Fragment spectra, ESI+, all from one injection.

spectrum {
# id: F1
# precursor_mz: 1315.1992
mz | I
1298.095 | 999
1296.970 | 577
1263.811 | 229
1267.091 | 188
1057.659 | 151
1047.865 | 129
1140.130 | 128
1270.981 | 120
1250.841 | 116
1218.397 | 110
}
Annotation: Tentative composition C90H156NO4+. Another ion of the same compound would help confirm this. Eluted at 28.6 min.

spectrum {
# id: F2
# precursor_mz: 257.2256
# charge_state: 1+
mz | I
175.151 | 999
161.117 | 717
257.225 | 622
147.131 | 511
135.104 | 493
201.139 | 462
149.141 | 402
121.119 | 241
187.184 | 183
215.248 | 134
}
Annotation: Ion formula C19H29+; adduct and structure open. A better scan would help confirm this. Some main peaks are unassigned, so the spectrum may be mixed. Eluted at 28.6 min.

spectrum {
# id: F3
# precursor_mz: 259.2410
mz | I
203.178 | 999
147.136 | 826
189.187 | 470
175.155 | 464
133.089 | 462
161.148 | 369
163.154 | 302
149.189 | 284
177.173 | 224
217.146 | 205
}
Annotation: Ion formula C19H31+; adduct and structure open. A better scan would help confirm this. Some main peaks are unassigned, so the spectrum may be mixed. Eluted at 28.6 min.

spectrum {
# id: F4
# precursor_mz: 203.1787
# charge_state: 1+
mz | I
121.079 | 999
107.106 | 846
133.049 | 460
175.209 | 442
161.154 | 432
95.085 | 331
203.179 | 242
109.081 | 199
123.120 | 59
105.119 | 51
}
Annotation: Ion formula C15H23+; adduct and structure open. A better scan would help confirm this. Some main peaks are unassigned, so the spectrum may be mixed. Eluted at 28.6 min.

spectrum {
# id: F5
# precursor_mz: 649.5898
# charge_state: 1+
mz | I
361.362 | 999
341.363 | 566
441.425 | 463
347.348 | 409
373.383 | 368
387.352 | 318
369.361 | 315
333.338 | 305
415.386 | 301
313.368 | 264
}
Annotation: Tentative composition C45H77O2+. A better scan would help confirm this. Some main peaks are unassigned, so the spectrum may be mixed. Eluted at 28.6 min.

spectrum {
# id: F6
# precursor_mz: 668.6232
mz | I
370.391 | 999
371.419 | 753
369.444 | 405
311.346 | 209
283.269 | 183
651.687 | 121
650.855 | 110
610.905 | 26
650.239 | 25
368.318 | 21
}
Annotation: Tentative composition C45H80NO2+. The selected precursor is its M+2 isotope peak. Eluted at 28.7 min.

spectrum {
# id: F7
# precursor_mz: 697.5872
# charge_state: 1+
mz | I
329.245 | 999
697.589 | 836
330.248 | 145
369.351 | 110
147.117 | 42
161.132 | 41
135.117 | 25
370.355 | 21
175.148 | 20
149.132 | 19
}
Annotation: C47H78NaO2+; most likely C47H78O2 as [M+Na]+. No structure assigned. Likely class: Steroids and steroid derivatives. (p = 0.94). Eluted at 28.7 min.
Annotated peaks: 147.117 = C11H15+; 161.132 = C12H17+; 329.245 = C20H34NaO2+; 369.351 = C27H45+; 697.589 = C47H78NaO2+ precursor

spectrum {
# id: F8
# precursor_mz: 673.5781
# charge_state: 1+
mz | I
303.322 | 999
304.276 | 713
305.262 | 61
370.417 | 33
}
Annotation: Ion formula C45H76NaO2+; adduct and structure open. The selected precursor is its M+2 isotope peak. Eluted at 28.7 min.

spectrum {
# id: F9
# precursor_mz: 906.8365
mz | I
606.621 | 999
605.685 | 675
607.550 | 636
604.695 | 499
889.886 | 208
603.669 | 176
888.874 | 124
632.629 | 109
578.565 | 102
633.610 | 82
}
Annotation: Tentative composition C57H110NO6+. The selected precursor is its M+2 isotope peak. Eluted at 28.8 min.

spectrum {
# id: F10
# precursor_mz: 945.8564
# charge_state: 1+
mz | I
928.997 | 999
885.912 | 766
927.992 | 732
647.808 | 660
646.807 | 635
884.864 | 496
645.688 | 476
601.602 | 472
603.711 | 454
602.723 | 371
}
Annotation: Tentative composition C59H113N2O6+. Another ion of the same compound would help confirm this. Eluted at 28.8 min.

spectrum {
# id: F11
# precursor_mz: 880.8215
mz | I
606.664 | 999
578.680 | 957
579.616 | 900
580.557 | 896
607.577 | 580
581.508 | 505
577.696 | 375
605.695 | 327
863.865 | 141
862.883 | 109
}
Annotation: Tentative composition C55H108NO6+. The selected precursor is its M+2 isotope peak. Eluted at 28.8 min.

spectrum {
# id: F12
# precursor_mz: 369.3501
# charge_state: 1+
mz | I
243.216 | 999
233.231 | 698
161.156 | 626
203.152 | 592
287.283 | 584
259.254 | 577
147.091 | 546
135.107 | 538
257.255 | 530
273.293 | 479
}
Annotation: Tentative composition C27H45+. A better scan would help confirm this. Some main peaks are unassigned, so the spectrum may be mixed. Eluted at 28.8 min.

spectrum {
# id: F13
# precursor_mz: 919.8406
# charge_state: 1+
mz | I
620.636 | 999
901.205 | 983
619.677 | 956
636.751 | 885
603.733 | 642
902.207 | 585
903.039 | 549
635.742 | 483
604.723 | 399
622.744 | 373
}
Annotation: Tentative composition C57H111N2O6+. Another ion of the same compound would help confirm this. Eluted at 28.8 min.

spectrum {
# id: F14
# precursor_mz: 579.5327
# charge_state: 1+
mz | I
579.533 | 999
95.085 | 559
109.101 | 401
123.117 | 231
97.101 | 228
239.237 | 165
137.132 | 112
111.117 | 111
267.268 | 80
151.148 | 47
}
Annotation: Tentative composition C37H71O4+. Eluted at 28.8 min.
Annotated peaks: 95.085 = C7H11+; 97.101 = C7H13+; 109.101 = C8H13+; 111.117 = C8H15+; 123.117 = C9H15+; 137.132 = C10H17+; 151.148 = C11H19+; 239.237 = C16H31O+; 267.268 = C18H35O+; 579.533 = C37H71O4+ precursor

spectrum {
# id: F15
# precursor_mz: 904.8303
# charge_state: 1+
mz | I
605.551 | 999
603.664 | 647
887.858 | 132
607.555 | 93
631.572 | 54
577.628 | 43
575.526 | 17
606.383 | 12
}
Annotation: Tentative composition C57H110NO6+. Eluted at 28.9 min.
Annotated peaks: 577.628 = C40H81O+; 605.551 = C39H73O4+

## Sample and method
Mass spectrometer: LTQ Velos ETD
Method: LC-MS/MS lipidomics positive mode
Run type: pooled QC
Title: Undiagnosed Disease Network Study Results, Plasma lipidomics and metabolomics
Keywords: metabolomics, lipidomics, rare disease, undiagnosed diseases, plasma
